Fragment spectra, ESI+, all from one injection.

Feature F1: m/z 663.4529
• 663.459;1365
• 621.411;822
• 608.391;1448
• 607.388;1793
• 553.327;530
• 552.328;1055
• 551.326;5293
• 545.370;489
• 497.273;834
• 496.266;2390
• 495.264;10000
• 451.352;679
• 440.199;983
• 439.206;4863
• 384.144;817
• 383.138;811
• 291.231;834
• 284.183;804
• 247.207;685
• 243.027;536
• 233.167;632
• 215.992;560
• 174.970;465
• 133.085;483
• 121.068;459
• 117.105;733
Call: [M+H]+ of C42H63O4P, probably Tris(2,4-di-tert-butylphenyl)phosphate, CC(C)(C)c1ccc(OP(=O)(Oc2ccc(C(C)(C)C)cc2C(C)(C)C)Oc2ccc(C(C)(C)C)cc2C(C)(C)C)c(C(C)(C)C)c1. Eluted at 11.2 min.
Structure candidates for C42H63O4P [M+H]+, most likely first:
Tris(2,4-di-tert-butylphenyl)phosphate, CC(C)(C)c1ccc(OP(=O)(Oc2ccc(C(C)(C)C)cc2C(C)(C)C)Oc2ccc(C(C)(C)C)cc2C(C)(C)C)c(C(C)(C)C)c1 (82%)
none of these (18%)
Peak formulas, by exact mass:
247.207 C17H27O+
495.264 C30H40O4P+
551.326 C34H48O4P+
607.388 C38H56O4P+ (loss of C4H8)
663.459 precursor

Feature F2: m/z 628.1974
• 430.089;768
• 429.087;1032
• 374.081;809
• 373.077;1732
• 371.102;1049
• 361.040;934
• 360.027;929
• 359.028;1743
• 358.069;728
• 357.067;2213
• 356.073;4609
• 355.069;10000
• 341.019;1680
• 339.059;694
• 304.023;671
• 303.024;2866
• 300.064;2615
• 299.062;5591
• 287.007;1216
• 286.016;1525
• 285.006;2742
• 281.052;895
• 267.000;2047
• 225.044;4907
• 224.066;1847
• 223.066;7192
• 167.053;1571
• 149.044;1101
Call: Reads as siloxane background ion. Eluted at 9.0 min.

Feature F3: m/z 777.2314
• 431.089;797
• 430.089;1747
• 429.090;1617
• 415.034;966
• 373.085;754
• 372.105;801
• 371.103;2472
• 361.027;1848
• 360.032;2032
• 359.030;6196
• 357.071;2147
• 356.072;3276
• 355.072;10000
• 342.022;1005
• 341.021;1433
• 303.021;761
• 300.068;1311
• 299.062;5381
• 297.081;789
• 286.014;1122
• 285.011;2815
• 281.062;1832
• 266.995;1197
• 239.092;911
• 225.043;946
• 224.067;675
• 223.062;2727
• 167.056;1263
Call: Reads as siloxane background ion. Eluted at 10.0 min.

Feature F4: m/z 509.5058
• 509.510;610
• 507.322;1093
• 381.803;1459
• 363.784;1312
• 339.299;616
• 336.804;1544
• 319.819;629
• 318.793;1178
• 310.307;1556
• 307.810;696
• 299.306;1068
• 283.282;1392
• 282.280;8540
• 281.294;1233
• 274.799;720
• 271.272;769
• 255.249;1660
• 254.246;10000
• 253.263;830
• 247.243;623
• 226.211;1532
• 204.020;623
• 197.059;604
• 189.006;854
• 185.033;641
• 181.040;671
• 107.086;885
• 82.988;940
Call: Best ion formula, uncertain: C32H65N2O2+. This scan alone may not settle the call. Eluted at 10.6 min.

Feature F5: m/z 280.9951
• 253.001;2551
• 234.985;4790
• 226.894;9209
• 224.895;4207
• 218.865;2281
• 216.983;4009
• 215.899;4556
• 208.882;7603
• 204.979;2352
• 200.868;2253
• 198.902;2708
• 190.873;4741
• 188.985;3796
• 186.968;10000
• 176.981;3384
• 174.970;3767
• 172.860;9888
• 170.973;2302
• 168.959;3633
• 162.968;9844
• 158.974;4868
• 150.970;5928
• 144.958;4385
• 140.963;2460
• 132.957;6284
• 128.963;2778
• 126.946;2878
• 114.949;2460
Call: Reads as inorganic or metal-containing ion. Eluted at 12.4 min.

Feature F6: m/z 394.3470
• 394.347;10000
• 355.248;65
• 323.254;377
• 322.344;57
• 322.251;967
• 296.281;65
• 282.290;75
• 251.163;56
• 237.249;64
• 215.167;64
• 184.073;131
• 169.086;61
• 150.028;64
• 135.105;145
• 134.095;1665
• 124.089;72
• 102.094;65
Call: Best ion formula, uncertain: C28H44N+. This scan alone may not settle the call. Eluted at 9.9 min.

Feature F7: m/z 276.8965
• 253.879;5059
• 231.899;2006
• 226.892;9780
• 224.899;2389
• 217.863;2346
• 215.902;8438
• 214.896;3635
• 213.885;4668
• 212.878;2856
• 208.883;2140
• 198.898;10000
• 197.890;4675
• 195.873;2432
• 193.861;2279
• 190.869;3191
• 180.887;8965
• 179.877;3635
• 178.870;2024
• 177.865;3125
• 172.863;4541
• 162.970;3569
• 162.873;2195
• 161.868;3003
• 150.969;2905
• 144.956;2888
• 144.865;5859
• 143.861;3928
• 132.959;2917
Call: Reads as inorganic or metal-containing ion. Eluted at 12.4 min.

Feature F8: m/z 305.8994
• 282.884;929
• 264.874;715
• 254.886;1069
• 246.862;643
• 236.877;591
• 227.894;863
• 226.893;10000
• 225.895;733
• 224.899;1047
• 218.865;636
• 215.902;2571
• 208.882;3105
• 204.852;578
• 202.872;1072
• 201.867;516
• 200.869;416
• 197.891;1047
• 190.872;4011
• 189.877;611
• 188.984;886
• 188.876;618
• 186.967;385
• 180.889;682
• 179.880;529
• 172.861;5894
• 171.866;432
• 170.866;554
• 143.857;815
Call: Reads as inorganic or metal-containing ion. Eluted at 12.4 min.

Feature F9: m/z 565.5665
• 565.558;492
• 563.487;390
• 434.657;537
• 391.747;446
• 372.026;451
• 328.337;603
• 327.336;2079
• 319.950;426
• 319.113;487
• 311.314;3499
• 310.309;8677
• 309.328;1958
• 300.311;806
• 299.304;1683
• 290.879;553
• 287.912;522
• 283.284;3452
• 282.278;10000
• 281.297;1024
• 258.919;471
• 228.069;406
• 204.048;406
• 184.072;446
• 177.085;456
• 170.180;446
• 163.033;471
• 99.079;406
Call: Composition C36H73N2O2+; not identified further. This scan alone may not settle the call. Eluted at 9.1 min.

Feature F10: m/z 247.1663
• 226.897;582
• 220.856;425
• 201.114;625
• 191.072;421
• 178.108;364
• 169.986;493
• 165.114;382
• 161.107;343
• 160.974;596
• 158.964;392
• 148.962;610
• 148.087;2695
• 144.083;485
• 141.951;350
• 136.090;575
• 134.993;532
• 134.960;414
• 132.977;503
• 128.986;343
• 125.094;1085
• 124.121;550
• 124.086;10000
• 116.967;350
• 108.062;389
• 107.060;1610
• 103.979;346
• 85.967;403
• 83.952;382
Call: Best ion formula, uncertain: C12H19N6+. Eluted at 12.2 min.
Peak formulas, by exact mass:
107.060 C6H7N2+
124.086 C6H10N3+
148.087 C8H10N3+ (loss of C4H9N3)
201.114 C11H13N4+ (loss of CH6N2)

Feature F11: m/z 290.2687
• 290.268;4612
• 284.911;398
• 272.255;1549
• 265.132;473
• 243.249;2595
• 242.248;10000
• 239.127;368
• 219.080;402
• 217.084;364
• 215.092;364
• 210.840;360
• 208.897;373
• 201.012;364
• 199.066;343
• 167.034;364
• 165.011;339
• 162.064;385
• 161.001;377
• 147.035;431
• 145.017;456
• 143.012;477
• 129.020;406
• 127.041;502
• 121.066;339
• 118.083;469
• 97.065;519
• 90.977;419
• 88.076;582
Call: Composition C16H36NO3+; not identified further. This scan alone may not settle the call. Eluted at 5.4 min.
Peak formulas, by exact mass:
88.076 C4H10NO+
97.065 C6H9O+
242.248 C15H32NO+ (loss of CH4O2)
290.268 precursor

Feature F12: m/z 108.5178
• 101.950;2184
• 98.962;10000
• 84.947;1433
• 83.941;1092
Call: Reads as inorganic or metal-containing ion. Eluted at 12.2 min.

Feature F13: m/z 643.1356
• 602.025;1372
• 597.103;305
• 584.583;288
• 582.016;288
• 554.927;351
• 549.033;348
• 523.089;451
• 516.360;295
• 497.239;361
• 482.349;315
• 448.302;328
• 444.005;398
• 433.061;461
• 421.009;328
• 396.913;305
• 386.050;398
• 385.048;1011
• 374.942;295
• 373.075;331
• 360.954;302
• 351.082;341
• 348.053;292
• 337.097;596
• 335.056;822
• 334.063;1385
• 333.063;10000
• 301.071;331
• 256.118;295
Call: Best ion formula, uncertain: C24H28N8NaO8S2+. Eluted at 3.9 min.

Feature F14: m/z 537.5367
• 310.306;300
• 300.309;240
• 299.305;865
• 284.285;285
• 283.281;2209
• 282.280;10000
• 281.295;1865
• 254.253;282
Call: [M+H]+ of C34H68N2O2; a weak lead is N-[2-(hexadecanoylamino)ethyl]hexadecanamide, CCCCCCCCCCCCCCCC(=O)NCCNC(=O)CCCCCCCCCCCCCCC or something close to it. This scan alone may not settle the call. Eluted at 11.3 min.
Structure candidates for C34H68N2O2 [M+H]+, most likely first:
N-[2-(hexadecanoylamino)ethyl]hexadecanamide, CCCCCCCCCCCCCCCC(=O)NCCNC(=O)CCCCCCCCCCCCCCC (69%)
none of these (31%)
Peak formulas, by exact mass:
281.295 C18H37N2+
282.280 C18H36NO+
299.305 C18H39N2O+

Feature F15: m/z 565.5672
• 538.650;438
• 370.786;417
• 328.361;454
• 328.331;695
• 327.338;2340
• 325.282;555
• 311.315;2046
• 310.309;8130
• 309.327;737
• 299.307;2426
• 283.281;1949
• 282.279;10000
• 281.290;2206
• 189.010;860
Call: Likely N-[2-(hexadecanoylamino)ethyl]octadecanamide, CCCCCCCCCCCCCCCCCC(=O)NCCNC(=O)CCCCCCCCCCCCCCC or a close isomer (C36H72N2O2, [M+H]+). Eluted at 9.9 min.
Structure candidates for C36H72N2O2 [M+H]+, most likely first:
N-[2-(hexadecanoylamino)ethyl]octadecanamide, CCCCCCCCCCCCCCCCCC(=O)NCCNC(=O)CCCCCCCCCCCCCCC (73%)
none of these (27%)
Peak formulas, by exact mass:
282.279 C18H36NO+
299.307 C18H39N2O+
309.327 C20H41N2+
310.309 C20H40NO+
327.338 C20H43N2O+

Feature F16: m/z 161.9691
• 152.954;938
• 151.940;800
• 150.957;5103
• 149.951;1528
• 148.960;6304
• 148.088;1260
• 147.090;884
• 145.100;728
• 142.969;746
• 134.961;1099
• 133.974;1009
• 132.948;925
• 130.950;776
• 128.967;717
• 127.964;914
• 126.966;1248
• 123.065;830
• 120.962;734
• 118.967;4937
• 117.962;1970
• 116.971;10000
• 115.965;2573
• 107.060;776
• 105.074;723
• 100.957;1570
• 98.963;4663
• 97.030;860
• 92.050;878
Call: Reads as inorganic or metal-containing ion. Eluted at 12.2 min.

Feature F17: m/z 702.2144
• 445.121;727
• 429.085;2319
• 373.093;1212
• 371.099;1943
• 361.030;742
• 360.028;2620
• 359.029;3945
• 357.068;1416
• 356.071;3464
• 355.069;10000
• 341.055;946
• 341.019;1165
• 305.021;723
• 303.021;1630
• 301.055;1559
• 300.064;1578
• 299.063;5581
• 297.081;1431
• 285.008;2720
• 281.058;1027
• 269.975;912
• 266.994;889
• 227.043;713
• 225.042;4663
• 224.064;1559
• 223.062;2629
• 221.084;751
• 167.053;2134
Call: Reads as siloxane background ion. Eluted at 9.6 min.

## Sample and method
MS platform: maXis
Run type: blank
Method: positive ESI, C18 RP-UPLC, maXis Impact, methanol blank
